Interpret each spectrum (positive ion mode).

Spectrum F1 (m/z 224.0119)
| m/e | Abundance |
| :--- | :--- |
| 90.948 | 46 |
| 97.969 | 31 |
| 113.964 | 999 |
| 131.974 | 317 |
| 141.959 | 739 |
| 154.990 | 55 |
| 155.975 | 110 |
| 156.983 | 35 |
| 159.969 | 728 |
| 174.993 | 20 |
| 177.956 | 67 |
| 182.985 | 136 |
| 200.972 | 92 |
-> Reads as inorganic or metal-containing ion. Retention 8.2 min.

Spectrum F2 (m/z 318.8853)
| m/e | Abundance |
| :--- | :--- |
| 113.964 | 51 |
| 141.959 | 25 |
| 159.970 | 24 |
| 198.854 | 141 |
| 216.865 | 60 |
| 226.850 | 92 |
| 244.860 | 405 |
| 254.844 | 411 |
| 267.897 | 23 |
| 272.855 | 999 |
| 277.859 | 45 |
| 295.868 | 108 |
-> Reads as inorganic or metal-containing ion. Retention 8.2 min.

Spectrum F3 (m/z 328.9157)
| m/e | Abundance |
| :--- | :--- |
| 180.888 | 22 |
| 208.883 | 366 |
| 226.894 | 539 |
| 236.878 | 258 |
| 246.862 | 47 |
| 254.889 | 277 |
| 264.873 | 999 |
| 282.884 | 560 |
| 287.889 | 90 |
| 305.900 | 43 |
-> Reads as inorganic or metal-containing ion. Retention 8.2 min.

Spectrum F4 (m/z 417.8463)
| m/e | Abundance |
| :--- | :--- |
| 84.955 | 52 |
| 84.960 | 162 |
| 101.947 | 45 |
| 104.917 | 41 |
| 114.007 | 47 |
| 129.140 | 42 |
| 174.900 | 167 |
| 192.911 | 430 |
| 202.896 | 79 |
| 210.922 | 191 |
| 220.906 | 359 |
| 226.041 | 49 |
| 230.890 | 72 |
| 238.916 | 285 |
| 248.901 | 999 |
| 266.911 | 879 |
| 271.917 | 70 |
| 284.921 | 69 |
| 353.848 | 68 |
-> Reads as inorganic or metal-containing ion. Retention 8.2 min.

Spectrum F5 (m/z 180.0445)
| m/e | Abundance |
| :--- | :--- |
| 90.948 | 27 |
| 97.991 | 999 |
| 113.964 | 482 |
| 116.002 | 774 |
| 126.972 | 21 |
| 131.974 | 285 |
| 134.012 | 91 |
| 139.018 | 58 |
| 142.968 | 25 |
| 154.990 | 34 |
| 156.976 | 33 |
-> Probably not a sample metabolite as such: calcium adduct ion, CaC6H10N3O+. Retention 8.4 min.

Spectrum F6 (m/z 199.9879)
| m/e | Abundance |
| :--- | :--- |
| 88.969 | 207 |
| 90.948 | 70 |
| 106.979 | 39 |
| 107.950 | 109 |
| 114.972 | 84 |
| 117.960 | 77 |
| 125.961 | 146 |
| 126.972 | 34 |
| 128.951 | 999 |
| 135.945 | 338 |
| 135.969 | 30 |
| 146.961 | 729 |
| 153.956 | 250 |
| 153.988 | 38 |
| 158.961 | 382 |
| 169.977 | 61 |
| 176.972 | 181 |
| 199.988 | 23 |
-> Reads as inorganic or metal-containing ion. Retention 8.4 min.

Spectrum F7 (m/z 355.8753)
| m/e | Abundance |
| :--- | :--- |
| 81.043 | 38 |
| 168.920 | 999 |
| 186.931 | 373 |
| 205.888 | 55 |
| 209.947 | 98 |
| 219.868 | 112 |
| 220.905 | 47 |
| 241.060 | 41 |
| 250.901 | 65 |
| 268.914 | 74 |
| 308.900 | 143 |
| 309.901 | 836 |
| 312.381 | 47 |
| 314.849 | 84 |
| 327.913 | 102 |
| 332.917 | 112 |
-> Reads as inorganic or metal-containing ion. Retention 8.2 min.

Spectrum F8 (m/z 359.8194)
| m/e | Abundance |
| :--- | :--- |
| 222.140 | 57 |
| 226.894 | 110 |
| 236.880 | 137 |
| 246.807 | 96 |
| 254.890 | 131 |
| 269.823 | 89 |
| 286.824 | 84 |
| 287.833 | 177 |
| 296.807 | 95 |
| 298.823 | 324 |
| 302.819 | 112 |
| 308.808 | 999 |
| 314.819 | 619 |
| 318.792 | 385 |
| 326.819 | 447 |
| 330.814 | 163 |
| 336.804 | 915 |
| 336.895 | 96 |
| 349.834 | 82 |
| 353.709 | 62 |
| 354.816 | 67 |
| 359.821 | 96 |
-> Reads as inorganic or metal-containing ion. Retention 8.2 min.

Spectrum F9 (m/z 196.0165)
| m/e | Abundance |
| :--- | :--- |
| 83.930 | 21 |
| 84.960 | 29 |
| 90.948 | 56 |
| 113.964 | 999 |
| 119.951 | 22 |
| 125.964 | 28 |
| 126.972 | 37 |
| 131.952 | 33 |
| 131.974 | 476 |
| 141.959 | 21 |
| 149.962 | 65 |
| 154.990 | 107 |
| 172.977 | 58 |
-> Reads as inorganic or metal-containing ion. Retention 8.1 min.

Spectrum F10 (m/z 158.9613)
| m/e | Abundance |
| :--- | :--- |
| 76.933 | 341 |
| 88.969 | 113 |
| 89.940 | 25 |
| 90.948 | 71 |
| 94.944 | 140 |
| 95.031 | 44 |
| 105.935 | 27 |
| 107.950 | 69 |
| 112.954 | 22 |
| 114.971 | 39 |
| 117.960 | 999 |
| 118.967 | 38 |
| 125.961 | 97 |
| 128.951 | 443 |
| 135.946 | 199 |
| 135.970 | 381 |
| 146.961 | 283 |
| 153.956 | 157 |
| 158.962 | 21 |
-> Reads as inorganic or metal-containing ion. Retention 8.3 min.

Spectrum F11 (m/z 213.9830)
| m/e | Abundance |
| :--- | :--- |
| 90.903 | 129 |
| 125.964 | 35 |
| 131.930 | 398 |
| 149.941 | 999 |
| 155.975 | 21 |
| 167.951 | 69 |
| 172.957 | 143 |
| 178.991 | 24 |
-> Reads as inorganic or metal-containing ion. Retention 8.2 min.

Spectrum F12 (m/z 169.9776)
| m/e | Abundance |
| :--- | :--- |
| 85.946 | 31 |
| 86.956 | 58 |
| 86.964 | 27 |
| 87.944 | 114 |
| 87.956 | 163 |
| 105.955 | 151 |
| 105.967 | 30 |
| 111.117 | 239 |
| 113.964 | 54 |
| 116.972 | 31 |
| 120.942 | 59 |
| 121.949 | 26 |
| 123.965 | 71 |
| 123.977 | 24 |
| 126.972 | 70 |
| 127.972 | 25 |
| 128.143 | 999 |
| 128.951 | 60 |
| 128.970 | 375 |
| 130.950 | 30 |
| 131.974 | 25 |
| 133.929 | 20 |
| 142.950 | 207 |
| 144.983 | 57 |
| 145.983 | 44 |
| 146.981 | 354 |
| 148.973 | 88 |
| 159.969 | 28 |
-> Reads as inorganic or metal-containing ion. Retention 8.2 min.

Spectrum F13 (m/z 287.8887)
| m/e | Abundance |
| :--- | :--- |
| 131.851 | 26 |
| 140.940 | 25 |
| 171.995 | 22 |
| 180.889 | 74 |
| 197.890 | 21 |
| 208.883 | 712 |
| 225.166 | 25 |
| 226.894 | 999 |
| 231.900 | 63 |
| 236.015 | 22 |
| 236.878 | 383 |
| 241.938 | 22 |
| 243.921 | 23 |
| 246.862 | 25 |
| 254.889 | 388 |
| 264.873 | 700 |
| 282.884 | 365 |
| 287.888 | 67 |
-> Reads as inorganic or metal-containing ion. Retention 8.2 min.

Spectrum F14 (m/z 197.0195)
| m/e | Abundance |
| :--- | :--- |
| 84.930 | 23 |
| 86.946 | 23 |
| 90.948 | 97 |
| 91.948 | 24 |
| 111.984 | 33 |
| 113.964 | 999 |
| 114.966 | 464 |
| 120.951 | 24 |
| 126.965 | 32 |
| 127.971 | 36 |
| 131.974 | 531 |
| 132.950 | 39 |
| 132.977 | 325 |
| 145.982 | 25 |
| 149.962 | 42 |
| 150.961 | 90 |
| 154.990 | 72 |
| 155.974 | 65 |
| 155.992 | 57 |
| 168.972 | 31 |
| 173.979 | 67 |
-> Reads as inorganic or metal-containing ion. Retention 8.3 min.

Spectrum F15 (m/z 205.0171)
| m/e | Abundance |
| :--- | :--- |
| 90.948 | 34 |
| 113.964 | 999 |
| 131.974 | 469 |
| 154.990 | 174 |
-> Reads as inorganic or metal-containing ion. Retention 8.2 min.

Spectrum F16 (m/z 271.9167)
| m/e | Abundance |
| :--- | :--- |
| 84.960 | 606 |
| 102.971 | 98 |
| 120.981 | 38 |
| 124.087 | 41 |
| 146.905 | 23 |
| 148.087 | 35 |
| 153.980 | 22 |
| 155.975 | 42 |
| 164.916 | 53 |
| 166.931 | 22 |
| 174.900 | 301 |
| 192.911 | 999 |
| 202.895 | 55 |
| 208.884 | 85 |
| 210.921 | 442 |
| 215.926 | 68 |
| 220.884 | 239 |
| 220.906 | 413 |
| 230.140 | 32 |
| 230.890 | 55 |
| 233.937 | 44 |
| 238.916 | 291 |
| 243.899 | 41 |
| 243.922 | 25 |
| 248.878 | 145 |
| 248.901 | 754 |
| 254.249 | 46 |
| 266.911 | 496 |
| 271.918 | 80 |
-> Reads as inorganic or metal-containing ion. Retention 8.2 min.

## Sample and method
Mass spectrometer: Q Exactive
Run type: blank
Dataset: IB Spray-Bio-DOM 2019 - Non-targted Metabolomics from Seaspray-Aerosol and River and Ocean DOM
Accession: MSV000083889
